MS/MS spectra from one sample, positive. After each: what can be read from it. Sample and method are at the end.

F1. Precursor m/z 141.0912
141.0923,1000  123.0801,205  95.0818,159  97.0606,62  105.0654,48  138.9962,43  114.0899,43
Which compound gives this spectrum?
Best ion formula, uncertain: C8H13O2+. A better scan would help confirm this. Retention 2.5 min.

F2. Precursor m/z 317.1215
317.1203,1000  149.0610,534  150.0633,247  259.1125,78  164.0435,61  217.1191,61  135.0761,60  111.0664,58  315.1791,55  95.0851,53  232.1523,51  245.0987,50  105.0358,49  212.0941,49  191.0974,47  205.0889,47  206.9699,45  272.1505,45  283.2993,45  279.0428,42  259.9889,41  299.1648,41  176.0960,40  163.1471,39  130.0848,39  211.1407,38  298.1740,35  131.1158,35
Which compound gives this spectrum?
Best ion formula, uncertain: C14H21O8+. This spectrum alone may not be enough to confirm it. Retention 2.5 min.

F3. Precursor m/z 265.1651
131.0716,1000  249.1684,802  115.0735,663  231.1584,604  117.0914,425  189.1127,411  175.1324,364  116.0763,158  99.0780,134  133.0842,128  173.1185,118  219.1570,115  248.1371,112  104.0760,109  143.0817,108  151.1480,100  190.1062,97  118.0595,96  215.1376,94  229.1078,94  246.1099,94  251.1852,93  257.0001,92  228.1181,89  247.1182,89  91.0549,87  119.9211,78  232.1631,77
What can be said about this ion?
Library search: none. Formula: undetermined. Neutral losses: NH3 to 248.1371. Retention 2.9 min.

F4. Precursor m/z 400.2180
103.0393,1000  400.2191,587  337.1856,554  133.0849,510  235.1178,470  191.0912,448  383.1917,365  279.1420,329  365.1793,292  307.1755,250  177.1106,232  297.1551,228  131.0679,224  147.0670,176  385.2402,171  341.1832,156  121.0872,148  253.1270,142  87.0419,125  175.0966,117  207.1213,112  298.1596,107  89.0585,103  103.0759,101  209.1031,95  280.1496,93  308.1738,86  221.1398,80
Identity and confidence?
Best ion formula, uncertain: C16H34NO10+. Retention 2.7 min.
Annotated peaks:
- m/z 400.2191 precursor
- m/z 383.1917 C16H31O10+ (loss of NH3)
- m/z 365.1793 C16H29O9+ (loss of H2O + NH3)
- m/z 337.1856 C15H29O8+ (loss of CH5NO2)
- m/z 307.1755 C14H27O7+ (loss of C2H7NO3)
- m/z 297.1551 C12H25O8+ (loss of C4H9NO2)
- m/z 279.1420 C12H23O7+ (loss of C4H11NO3)
- m/z 253.1270 C10H21O7+ (loss of C6H13NO3)
- m/z 235.1178 C10H19O6+ (loss of C6H15NO4)
- m/z 221.1398 C10H21O5+ (loss of C6H13NO5)
- m/z 209.1031 C8H17O6+ (loss of C8H17NO4)
- m/z 207.1213 C9H19O5+ (loss of C7H15NO5)
- m/z 191.0912 C8H15O5+
- m/z 177.1106 C8H17O4+
- m/z 175.0966 C8H15O4+
- m/z 133.0849 C6H13O3+
- m/z 103.0759 C5H11O2+
- m/z 103.0393 C4H7O3+
- m/z 89.0585 C4H9O2+

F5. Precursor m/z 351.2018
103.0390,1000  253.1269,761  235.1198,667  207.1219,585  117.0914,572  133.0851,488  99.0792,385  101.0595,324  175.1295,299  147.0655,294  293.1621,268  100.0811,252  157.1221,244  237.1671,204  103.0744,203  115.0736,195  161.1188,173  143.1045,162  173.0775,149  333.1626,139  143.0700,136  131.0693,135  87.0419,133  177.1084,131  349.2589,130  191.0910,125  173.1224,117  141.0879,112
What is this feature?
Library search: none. Formula: undetermined. Small ions: 103.0390 C4H7O3+. Retention 3.5 min.

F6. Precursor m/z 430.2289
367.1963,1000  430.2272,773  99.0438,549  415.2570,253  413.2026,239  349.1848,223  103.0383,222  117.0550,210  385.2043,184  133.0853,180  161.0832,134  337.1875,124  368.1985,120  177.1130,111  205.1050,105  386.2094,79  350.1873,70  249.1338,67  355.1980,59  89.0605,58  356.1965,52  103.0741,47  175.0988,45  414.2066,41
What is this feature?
C17H36NO11+; most likely C17H32O11 as [M+NH4]+. No structure assigned. Retention 2.7 min.
Annotated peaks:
- m/z 430.2272 precursor
- m/z 413.2026 C17H33O11+ (loss of NH3)
- m/z 385.2043 C16H33O10+ (loss of CH3NO)
- m/z 367.1963 C16H31O9+ (loss of CH5NO2)
- m/z 355.1980 C15H31O9+ (loss of C2H5NO2)
- m/z 349.1848 C16H29O8+ (loss of CH7NO3)
- m/z 337.1875 C15H29O8+ (loss of C2H7NO3)
- m/z 249.1338 C11H21O6+ (loss of C6H15NO5)
- m/z 177.1130 C8H17O4+
- m/z 161.0832 C10H11NO+•
- m/z 133.0853 C6H13O3+
- m/z 117.0550 C5H9O3+
- m/z 103.0741 C5H11O2+
- m/z 103.0383 C4H7O3+
- m/z 99.0438 C5H7O2+
- m/z 89.0605 C4H9O2+

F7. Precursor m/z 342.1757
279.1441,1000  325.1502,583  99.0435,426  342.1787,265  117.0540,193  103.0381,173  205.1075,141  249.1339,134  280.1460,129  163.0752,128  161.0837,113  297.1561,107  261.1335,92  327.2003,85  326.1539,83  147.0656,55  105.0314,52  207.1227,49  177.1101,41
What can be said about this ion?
C13H28NO9+; most likely C13H24O9 as [M+NH4]+. No structure assigned. Retention 2.4 min.
Annotated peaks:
- m/z 342.1787 precursor
- m/z 325.1502 C13H25O9+ (loss of NH3)
- m/z 297.1561 C12H25O8+ (loss of CH3NO)
- m/z 279.1441 C12H23O7+ (loss of CH5NO2)
- m/z 261.1335 C12H21O6+ (loss of CH7NO3)
- m/z 249.1339 C11H21O6+ (loss of C2H7NO3)
- m/z 207.1227 C9H19O5+ (loss of C4H9NO4)
- m/z 205.1075 C9H17O5+ (loss of C4H11NO4)
- m/z 163.0752 C10H11O2+ (loss of C3H17NO7)
- m/z 161.0837 C10H11NO+•
- m/z 147.0656 C6H11O4+ (loss of C7H17NO5)
- m/z 117.0540 C5H9O3+
- m/z 103.0381 C4H7O3+
- m/z 99.0435 C5H7O2+

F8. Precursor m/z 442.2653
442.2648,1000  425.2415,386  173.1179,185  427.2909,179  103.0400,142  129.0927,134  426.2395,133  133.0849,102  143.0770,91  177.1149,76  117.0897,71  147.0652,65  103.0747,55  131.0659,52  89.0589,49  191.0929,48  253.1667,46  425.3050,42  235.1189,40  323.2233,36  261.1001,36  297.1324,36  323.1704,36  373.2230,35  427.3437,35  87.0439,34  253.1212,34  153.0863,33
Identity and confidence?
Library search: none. Formula: undetermined. Small ions: 89.0589 C4H9O2+, 87.0439 C4H7O2+. Retention 3.4 min.

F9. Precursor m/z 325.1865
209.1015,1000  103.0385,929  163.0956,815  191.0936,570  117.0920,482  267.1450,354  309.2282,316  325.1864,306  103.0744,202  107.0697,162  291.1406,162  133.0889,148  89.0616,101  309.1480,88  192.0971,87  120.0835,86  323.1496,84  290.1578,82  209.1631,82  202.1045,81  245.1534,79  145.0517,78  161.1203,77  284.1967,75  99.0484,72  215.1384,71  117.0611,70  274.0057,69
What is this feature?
Possibly a dimer of the ion at 163.0956. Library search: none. Candidate ion formulas, none certain: C14H29O8+ (51% of fragment height); C15H25N4O4+ (75% of fragment height). Small ions: 117.0920 C6H13O2+, 107.0697 C4H11O3+, 103.0385 C4H7O3+. Retention 2.7 min.

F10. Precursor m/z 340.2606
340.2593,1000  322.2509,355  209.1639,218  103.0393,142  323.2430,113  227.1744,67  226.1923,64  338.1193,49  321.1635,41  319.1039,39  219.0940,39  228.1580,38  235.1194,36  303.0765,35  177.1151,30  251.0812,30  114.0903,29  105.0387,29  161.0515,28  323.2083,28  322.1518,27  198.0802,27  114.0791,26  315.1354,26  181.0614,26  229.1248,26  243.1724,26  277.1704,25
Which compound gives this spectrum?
Best ion formula, uncertain: C18H34N3O3+. This spectrum alone may not be enough to confirm it. Retention 2.5 min.
Ranked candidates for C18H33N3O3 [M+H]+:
- O=C1CCCCCNC(=O)CCCCCNC(=O)CCCCCN1 0.32
- other 0.68
Annotated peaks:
- m/z 340.2593 precursor
- m/z 322.2509 C18H32N3O2+ (loss of H2O)
- m/z 228.1580 C12H22NO3+ (loss of C6H12N2)
- m/z 227.1744 C12H23N2O2+ (loss of C6H11NO)
- m/z 209.1639 C12H21N2O+ (loss of C6H13NO2)
- m/z 181.0614 C8H9N2O3+ (loss of C10H25N)
- m/z 114.0903 C6H12NO+
- m/z 103.0393 C4H7O3+

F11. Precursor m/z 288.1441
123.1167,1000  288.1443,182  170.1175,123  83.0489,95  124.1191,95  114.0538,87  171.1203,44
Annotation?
Best ion formula, uncertain: C13H22NO6+. Retention 3.5 min.
Annotated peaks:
- m/z 288.1443 precursor
- m/z 170.1175 C9H16NO2+ (loss of C4H6O4)
- m/z 123.1167 C9H15+ (loss of C4H7NO6)
- m/z 114.0538 C5H8NO2+ (loss of C8H14O4)
- m/z 83.0489 C5H7O+

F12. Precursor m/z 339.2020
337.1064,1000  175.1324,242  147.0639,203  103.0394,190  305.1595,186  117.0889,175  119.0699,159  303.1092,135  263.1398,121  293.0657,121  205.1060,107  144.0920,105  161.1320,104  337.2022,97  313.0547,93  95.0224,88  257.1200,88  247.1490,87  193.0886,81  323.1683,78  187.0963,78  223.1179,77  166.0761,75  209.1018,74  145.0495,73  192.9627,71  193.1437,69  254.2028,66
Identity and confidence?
Composition C15H31O8+; not identified further. A better scan would help confirm this. Retention 3.0 min.

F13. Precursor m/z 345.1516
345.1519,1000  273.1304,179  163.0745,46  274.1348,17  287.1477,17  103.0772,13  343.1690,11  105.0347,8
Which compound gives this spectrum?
C14H26NaO8+; most likely C14H26O8 as [M+Na]+. No structure assigned. Retention 3.2 min.
Annotated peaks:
- m/z 345.1519 precursor
- m/z 273.1304 C11H22NaO6+ (loss of C3H4O2)
- m/z 163.0745 C10H11O2+ (loss of C4H15NaO6)

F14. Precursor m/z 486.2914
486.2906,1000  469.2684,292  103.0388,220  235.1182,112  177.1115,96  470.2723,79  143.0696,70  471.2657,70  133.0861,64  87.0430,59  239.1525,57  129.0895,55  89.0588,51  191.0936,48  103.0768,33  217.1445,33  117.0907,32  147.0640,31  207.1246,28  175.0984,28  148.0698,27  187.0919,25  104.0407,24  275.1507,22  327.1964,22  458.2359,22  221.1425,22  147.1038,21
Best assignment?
Composition C21H44NO11+; not identified further. Likely class: Carboxylic acids and derivatives. A better scan would help confirm this. Retention 3.5 min.
Annotated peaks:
- m/z 486.2906 precursor
- m/z 239.1525 C13H21NO3+•
- m/z 235.1182 C10H19O6+
- m/z 217.1445 C11H21O4+
- m/z 191.0936 C11H13NO2+•
- m/z 177.1115 C8H17O4+
- m/z 147.0640 C6H11O4+
- m/z 143.0696 C7H11O3+
- m/z 133.0861 C6H13O3+
- m/z 117.0907 C6H13O2+
- m/z 103.0388 C4H7O3+
- m/z 89.0588 C4H9O2+
- m/z 87.0430 C4H7O2+

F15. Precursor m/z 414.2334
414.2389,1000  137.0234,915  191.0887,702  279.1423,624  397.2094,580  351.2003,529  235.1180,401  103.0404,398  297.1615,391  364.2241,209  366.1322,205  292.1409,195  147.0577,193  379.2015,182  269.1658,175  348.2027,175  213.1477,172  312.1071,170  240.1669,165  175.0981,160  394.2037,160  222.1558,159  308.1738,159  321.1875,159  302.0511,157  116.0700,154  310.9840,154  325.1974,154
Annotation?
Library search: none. Formula: undetermined. Small ions: 116.0700 C5H10NO2+. Retention 3.1 min.

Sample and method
Acquired on: maXis
Run details: run type: blank
Title: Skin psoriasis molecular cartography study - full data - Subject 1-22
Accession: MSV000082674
